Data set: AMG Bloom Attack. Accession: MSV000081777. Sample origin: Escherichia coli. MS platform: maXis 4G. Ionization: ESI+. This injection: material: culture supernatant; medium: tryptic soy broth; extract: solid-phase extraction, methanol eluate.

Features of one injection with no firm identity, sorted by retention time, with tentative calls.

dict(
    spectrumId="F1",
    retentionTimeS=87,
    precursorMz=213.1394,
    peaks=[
    (79.053, 10, "C6H7+ (loss of C8H10N2)"),
    (86.095, 9, "C5H12N+ (loss of C9H5N)"),
    (103.052, 4),
    (105.049, 4),
    (105.070, 100, "C8H9+ (loss of C6H8N2)"),
    (106.071, 7),
    (116.073, 3),
    (185.161, 3),
    (197.133, 3),
    (213.139, 78, "precursor")
]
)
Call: C14H17N2+; most likely C14H16N2 as [M+H]+. No structure assigned. A better scan would help confirm this. Estimated probability 0.74.

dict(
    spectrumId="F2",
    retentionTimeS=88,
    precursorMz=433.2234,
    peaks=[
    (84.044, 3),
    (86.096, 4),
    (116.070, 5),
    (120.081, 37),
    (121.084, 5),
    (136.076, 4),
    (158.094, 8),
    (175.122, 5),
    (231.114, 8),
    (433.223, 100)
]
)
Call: Candidate ion formulas, none certain: C25H29N4O3+ (89% of fragment height). Fragments with one fitting formula: 120.081 C8H10N+, 116.070 C5H10NO2+, 86.096 C5H12N+. Possible markers: 120.081 (phenylalanine immonium).

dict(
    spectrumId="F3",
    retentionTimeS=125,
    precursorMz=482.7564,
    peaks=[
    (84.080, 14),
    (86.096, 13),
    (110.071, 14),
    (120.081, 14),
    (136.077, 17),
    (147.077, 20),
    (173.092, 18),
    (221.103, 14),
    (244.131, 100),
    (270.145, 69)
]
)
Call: Fragments with one fitting formula: 86.096 C5H12N+, 84.080 C5H10N+.

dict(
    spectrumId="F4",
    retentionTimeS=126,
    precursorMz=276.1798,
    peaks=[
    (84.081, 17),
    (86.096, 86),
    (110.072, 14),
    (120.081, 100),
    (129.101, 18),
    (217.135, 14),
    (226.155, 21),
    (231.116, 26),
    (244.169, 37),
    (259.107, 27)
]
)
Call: Candidate ion formulas, none certain: C13H26NO5+ (60% of fragment height). Fragments with one fitting formula: 120.081 C8H10N+, 86.096 C5H12N+, 84.081 C5H10N+. Possible markers: 120.081 (phenylalanine immonium), 86.096 (leucine or isoleucine immonium), 84.081 (lysine or pipecolate immonium).

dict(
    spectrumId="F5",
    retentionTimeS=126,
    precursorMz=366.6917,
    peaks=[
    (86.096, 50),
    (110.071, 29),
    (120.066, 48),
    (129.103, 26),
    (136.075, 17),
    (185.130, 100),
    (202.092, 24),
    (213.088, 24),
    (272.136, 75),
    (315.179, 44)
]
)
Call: Fragments with one fitting formula: 129.103 C6H13N2O+, 86.096 C5H12N+. Possible markers: 86.096 (leucine or isoleucine immonium).

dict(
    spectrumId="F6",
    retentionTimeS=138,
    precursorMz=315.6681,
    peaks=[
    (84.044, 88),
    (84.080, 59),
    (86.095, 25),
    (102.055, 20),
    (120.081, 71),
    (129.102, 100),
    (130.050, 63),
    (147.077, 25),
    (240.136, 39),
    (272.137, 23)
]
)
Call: Fragments with one fitting formula: 102.055 C4H8NO2+, 86.095 C5H12N+, 84.080 C5H10N+. Possible markers: 86.095 (leucine or isoleucine immonium), 84.080 (lysine or pipecolate immonium).

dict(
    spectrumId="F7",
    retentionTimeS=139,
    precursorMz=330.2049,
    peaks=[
    (86.096, 24, "C5H12N+"),
    (128.107, 100, "C7H14NO+"),
    (129.106, 11),
    (157.134, 7, "C8H17N2O+ (loss of C7H11NO4)"),
    (185.130, 11, "C14H17+ (loss of CH11N3O5)"),
    (185.166, 11, "C10H21N2O+ (loss of C5H7NO4)"),
    (195.114, 17, "C10H15N2O2+ (loss of C5H13NO3)"),
    (213.125, 32, "C10H17N2O3+ (loss of C5H11NO2)"),
    (217.120, 25),
    (330.205, 21, "precursor")
]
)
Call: Best ion formula, uncertain: C15H28N3O5+. Estimated probability 0.62.

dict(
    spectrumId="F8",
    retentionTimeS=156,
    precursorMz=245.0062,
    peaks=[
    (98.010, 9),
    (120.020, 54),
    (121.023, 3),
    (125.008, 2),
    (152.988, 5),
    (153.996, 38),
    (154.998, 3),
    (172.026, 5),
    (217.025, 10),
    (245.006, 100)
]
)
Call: Candidate ion formulas, none certain: C8H9N2O3S2+ (66% of fragment height).

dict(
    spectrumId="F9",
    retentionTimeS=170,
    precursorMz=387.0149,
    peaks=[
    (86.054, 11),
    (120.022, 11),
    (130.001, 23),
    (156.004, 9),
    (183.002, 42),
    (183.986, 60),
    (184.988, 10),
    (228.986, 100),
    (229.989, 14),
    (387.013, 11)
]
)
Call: Candidate ion formulas, none certain: C13H11N2O10S+ (93% of fragment height).

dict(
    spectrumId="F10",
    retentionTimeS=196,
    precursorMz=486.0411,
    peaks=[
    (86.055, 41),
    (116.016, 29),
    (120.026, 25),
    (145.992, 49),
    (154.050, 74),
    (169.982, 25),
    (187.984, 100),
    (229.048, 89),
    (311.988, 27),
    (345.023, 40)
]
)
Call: Neutral losses: C2H8NO4P to 345.023.

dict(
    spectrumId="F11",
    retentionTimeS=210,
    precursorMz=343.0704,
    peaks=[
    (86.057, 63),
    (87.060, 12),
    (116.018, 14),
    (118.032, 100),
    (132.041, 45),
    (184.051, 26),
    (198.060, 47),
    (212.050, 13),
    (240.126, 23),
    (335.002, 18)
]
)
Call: Not annotated.

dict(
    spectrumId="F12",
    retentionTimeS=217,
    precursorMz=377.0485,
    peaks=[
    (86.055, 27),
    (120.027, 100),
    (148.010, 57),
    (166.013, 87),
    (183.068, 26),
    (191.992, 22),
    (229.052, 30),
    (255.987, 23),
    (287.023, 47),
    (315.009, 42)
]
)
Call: Candidate ion formulas, none certain: C13H17N2O7S2+ (92% of fragment height).

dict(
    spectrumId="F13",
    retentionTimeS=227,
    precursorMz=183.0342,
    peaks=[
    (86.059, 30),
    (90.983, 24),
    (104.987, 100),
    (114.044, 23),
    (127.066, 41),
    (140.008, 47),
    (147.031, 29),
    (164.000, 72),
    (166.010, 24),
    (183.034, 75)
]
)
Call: Neutral losses: C6H6 to 104.987.

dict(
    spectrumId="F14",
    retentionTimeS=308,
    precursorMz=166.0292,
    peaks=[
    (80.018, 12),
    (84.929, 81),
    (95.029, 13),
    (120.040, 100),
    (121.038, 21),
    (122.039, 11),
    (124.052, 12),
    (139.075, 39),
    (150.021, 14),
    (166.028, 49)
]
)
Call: Neutral losses: CO2 to 122.039.

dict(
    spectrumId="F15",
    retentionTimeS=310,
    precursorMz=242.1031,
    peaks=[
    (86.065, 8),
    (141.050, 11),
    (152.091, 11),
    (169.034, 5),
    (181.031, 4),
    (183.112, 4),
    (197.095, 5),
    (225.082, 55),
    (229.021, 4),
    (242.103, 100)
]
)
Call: Best ion formula, uncertain: C12H12N5O+.

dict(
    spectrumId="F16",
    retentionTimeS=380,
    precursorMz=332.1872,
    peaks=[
    (81.047, 15),
    (95.056, 8),
    (121.065, 16, "C8H9O+"),
    (139.072, 66),
    (149.053, 10),
    (185.068, 17),
    (203.072, 100, "C12H11O3+ (loss of C7H15NO)"),
    (241.104, 8),
    (259.117, 82),
    (260.119, 11)
]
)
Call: Best ion formula, uncertain: C19H26NO4+. Estimated probability 0.69.

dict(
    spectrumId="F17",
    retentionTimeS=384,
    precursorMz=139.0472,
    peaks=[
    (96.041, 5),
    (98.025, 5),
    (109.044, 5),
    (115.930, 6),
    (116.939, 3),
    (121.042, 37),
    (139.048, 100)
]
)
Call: Neutral losses: HNCO to 96.041.

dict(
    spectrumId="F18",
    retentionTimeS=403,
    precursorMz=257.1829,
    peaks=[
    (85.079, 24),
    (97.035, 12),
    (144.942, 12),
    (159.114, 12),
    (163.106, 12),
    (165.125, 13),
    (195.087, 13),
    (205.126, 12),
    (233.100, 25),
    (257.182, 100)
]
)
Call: Fragments with one fitting formula: 163.106 C6H15N2O3+.

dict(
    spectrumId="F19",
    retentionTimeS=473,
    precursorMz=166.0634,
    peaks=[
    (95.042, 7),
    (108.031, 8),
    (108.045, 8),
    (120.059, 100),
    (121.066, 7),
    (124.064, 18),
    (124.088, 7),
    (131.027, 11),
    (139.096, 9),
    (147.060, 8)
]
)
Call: Neutral losses: H2O + NH3 to 131.027, CH2O2 to 120.059.

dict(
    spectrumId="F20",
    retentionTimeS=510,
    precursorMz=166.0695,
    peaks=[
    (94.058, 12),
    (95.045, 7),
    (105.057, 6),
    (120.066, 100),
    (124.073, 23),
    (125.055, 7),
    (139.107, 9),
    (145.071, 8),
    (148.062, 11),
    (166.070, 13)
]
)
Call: Candidate ion formulas, none certain: C5H12NO5+ (22% of fragment height).

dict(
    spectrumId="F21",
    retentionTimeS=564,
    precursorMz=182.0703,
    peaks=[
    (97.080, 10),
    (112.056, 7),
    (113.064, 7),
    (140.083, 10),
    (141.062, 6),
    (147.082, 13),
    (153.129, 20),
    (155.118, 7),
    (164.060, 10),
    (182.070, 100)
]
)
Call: Neutral losses: H2O to 164.060.

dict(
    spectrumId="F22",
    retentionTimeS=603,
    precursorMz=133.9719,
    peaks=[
    (74.936, 18),
    (75.927, 9),
    (84.957, 25),
    (89.997, 6),
    (92.946, 24, "CHOS2+ (loss of C2H3N)"),
    (101.014, 7),
    (115.961, 100, "C3H2NS2+ (loss of H2O)"),
    (117.957, 11),
    (118.967, 7),
    (133.970, 33)
]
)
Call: C3H4NOS2+; most likely C3H3NOS2 as [M+H]+. No structure assigned. A better scan would help confirm this. Estimated probability 0.74.
